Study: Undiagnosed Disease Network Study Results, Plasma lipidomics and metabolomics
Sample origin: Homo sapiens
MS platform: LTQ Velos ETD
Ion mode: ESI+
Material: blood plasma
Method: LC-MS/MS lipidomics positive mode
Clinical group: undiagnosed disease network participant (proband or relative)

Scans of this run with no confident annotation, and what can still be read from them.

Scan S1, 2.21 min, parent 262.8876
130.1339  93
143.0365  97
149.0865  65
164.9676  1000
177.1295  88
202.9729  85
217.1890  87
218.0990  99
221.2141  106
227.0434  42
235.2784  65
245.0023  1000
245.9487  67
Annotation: Likely inorganic or metal-containing ion. A better scan would help confirm this. (p = 0.78)

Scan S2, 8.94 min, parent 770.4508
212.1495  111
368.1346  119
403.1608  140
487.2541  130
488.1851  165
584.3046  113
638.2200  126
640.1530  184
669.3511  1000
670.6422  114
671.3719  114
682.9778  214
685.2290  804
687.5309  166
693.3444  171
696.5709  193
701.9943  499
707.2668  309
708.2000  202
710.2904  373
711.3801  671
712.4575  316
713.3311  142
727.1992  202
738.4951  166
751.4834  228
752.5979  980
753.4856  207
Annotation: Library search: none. No confident formula. Losses from the precursor: C3H9N to 711.3801.

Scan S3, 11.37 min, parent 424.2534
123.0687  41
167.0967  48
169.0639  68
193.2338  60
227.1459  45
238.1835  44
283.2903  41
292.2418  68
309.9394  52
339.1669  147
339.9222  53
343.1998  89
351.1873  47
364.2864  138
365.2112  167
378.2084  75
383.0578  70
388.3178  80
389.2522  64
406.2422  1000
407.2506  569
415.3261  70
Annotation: Tentative composition C20H42NO4S2+. This ion alone may not settle the call.

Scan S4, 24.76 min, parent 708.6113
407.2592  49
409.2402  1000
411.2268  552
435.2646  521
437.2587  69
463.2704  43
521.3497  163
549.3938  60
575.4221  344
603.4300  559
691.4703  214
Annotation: The ion is C43H82NO6+. A better scan would help confirm this. Some main peaks are unassigned, so the spectrum may be mixed.

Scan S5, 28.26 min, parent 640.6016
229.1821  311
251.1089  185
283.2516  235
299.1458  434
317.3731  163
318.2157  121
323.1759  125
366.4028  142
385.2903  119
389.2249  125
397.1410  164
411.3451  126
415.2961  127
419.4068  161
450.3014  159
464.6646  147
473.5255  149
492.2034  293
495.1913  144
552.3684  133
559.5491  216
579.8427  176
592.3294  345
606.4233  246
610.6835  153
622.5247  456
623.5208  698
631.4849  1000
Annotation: Tentative composition C43H78NO2+. A better scan would help confirm this. Some main peaks are unassigned, so the spectrum may be mixed.

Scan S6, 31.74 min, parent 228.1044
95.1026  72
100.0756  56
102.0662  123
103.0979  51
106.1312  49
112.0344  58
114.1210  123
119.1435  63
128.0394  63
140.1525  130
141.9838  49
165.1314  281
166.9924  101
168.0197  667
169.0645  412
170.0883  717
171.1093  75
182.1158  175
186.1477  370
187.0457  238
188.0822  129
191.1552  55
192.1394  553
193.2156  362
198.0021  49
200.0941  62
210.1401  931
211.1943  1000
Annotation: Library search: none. No confident formula. Low-mass fragments fit 100.0756 C5H10NO+.
